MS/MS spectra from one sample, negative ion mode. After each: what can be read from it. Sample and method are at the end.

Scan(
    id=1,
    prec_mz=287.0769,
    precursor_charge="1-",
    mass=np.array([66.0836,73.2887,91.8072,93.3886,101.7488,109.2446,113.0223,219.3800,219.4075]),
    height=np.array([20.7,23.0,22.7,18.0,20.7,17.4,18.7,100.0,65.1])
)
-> Ion formula probably C12H15O8-. Another ion of the same compound would help confirm this. Some main peaks are unassigned, so the spectrum may be mixed. RT 0.4 min. CE 40.

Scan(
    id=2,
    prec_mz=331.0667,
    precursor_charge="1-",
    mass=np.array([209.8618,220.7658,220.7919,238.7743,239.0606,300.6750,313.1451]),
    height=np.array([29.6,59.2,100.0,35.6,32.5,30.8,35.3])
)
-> Likely inorganic or metal-containing ion. RT 0.4 min. CE 40.

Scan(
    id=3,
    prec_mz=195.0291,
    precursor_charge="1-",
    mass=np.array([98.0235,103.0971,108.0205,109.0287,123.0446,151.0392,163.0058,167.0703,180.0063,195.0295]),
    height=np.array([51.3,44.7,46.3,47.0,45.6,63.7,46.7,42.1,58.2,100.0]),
    assignment=["","","C6H4O2-•","C6H5O2- (C3H2O3 lost)","C7H7O2- (C2O3 lost)","C8H7O3- (CO2 lost)","","","","C9H7O5- precursor"]
)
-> Ion formula probably C9H7O5-. The spectrum may be mixed. RT 0.3 min. CE 40.

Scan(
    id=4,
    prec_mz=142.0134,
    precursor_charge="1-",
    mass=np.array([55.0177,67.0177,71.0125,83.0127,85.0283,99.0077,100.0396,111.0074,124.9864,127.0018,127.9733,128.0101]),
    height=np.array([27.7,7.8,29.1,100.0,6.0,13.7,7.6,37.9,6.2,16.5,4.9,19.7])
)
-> Not annotated. The spectrum may be mixed. RT 0.5 min. CE 40.

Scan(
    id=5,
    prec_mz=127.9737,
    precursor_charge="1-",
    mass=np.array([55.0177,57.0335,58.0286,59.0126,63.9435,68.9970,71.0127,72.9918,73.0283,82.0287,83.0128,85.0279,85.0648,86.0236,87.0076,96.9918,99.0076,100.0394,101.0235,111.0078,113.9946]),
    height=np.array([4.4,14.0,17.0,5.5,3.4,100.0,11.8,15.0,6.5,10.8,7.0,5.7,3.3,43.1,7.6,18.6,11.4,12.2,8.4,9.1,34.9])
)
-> No confident match or formula. The spectrum may be mixed. RT 0.5 min. CE 40.

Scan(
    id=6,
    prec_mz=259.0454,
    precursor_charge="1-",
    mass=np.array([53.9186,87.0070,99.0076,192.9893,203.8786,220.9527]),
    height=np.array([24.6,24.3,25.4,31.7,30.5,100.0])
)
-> Ion formula probably C10H11O8-. A better scan would help confirm this. Some main peaks are unassigned, so the spectrum may be mixed. RT 0.4 min. CE 40.

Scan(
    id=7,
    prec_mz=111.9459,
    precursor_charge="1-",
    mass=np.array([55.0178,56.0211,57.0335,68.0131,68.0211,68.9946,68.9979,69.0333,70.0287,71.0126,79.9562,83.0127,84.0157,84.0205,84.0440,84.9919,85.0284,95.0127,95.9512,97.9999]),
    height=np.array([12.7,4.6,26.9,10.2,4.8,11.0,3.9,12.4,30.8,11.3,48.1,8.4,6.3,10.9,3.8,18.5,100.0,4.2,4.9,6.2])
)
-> No confident match or formula. The spectrum may be mixed. RT 0.4 min. CE 40.

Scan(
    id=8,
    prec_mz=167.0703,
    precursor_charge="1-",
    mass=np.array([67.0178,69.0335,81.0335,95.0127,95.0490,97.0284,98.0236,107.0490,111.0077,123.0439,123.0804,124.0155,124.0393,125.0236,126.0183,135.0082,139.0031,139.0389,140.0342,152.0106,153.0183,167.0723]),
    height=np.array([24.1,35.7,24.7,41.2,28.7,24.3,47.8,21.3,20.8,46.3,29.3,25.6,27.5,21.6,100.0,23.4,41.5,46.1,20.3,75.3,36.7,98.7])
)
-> Mass differences fit C2H4 to 139.0389. The spectrum may be mixed. RT 0.5 min. CE 40.

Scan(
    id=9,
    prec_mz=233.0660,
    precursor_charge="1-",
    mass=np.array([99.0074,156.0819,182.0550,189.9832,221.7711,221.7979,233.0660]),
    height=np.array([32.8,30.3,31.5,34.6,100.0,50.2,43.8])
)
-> Ion formula probably C9H13O7-. A better scan would help confirm this. The spectrum may be mixed. RT 0.3 min. CE 40.

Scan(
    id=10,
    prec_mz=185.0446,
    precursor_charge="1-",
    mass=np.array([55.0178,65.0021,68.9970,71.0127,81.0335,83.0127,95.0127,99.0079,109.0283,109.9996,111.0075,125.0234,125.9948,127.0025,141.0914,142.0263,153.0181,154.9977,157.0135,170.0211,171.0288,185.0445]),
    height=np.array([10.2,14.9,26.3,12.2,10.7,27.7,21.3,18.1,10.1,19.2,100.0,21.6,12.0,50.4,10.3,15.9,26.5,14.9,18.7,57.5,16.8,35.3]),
    assignment=["C3H3O-","C4HO-","C3HO2-","C3H3O2-","C5H5O-","C4H3O2-","C5H3O2- (C3H6O3 lost)","C4H3O3- (C4H6O2 lost)","C6H5O2- (C2H4O3 lost)","","C5H3O3- (C3H6O2 lost)","C6H5O3- (C2H4O2 lost)","","C5H3O4- (C3H6O lost)","","C6H6O4-•","C7H5O4- (CH4O lost)","","C6H5O5- (C2H4 lost)","C7H6O5-•","C7H7O5- (CH2 lost)","C8H9O5- precursor"]
)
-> Ion formula probably C8H9O5-. RT 0.5 min. CE 40.

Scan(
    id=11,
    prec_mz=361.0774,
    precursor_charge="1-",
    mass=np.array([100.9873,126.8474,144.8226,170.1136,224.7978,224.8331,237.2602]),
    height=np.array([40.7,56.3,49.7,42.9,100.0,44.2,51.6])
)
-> Likely inorganic or metal-containing ion. The spectrum may be mixed. RT 0.5 min. CE 40.

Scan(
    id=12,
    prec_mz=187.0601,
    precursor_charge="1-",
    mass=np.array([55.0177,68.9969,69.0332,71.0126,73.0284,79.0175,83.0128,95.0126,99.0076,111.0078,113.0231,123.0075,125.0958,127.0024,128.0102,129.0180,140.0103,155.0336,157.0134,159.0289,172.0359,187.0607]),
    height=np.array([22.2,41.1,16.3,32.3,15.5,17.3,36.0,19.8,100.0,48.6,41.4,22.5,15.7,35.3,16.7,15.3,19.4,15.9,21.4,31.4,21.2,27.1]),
    assignment=["C3H3O-","C3HO2-","C4H5O-","C3H3O2-","C3H5O2-","C5H3O-","C4H3O2-","C5H3O2- (C3H8O3 lost)","C4H3O3- (C4H8O2 lost)","C5H3O3- (C3H8O2 lost)","C5H5O3- (C3H6O2 lost)","","","C5H3O4- (C3H8O lost)","C5H4O4-•","C5H5O4- (C3H6O lost)","C6H4O4-•","C7H7O4- (CH4O lost)","C6H5O5- (C2H6 lost)","C6H7O5- (C2H4 lost)","C7H8O5-•","C8H11O5- precursor"]
)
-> Ion formula probably C8H11O5-. This spectrum alone may not be enough to confirm it. The spectrum may be mixed. RT 0.4 min. CE 40.

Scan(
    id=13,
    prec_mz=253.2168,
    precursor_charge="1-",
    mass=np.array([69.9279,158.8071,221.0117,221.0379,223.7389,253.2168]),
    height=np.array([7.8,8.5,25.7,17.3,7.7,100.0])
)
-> Ion formula probably C16H29O2-. A better scan would help confirm this. The spectrum may be mixed. RT 0.4 min. CE 40.

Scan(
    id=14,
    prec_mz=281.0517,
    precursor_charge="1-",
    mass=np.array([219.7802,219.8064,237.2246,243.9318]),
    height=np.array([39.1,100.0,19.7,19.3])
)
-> Likely inorganic or metal-containing ion. The spectrum may be mixed. RT 0.4 min. CE 40.

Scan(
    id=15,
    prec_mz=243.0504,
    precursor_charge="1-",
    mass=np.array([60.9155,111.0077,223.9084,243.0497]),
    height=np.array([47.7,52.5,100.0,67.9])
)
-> Ion formula C10H11O7-; adduct and structure open. A better scan would help confirm this. Some main peaks are unassigned, so the spectrum may be mixed. RT 0.3 min. CE 40.

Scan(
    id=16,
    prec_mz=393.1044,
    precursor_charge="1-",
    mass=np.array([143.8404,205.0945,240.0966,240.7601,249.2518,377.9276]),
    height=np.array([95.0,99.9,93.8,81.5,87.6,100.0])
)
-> Ion formula probably C15H21O12-. Another ion of the same compound would help confirm this. Some main peaks are unassigned, so the spectrum may be mixed. RT 0.4 min. CE 40.

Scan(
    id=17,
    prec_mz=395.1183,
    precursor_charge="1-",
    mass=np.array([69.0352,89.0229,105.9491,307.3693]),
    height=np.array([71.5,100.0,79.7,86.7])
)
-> Ion formula probably C15H23O12-. Another ion of the same compound would help confirm this. The spectrum may be mixed. RT 0.4 min. CE 40.

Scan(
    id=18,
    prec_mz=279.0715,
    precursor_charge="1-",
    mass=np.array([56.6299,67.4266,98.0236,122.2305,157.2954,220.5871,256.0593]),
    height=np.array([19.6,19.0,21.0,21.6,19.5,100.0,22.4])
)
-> Ion formula probably C10H15O9-. Another ion of the same compound would help confirm this. Some main peaks are unassigned, so the spectrum may be mixed. RT 0.4 min. CE 40.

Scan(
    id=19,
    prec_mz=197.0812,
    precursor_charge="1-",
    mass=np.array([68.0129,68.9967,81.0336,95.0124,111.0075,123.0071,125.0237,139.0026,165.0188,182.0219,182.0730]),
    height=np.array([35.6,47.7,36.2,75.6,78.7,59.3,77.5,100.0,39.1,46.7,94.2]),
    assignment=["","","C5H5O-","C5H3O2-","C5H3O3- (C5H10O lost)","","C6H5O3- (C4H8O lost)","","","",""]
)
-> Ion formula probably C10H13O4-. The spectrum may be mixed. RT 0.4 min. CE 40.

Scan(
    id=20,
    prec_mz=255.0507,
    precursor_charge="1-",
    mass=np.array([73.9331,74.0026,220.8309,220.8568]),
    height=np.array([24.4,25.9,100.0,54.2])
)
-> Ion formula probably C11H11O7-. Another ion of the same compound would help confirm this. The spectrum may be mixed. RT 0.4 min. CE 40.

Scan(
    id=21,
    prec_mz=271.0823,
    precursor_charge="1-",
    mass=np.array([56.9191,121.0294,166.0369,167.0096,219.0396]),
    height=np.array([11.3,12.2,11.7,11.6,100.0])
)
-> Ion formula probably C12H15O7-. Another ion of the same compound would help confirm this. Some main peaks are unassigned, so the spectrum may be mixed. The spectrum may be mixed. RT 0.4 min. CE 40.

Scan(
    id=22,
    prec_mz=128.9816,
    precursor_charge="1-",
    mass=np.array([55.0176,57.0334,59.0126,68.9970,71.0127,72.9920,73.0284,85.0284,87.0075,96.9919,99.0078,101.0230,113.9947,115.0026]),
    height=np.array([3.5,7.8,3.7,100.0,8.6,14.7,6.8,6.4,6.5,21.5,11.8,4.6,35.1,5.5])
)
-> No confident match or formula. The spectrum may be mixed. RT 0.5 min. CE 40.

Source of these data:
Source: Edwardsiella tarda
MS platform: Agilent 6470A
Sample metadata: medium: M9 minimal medium; material: Bacterial cells; treatment: exogenous L-arginine; time: 5 h; strain: ATCC 15947; sample source: Wild-type
Project: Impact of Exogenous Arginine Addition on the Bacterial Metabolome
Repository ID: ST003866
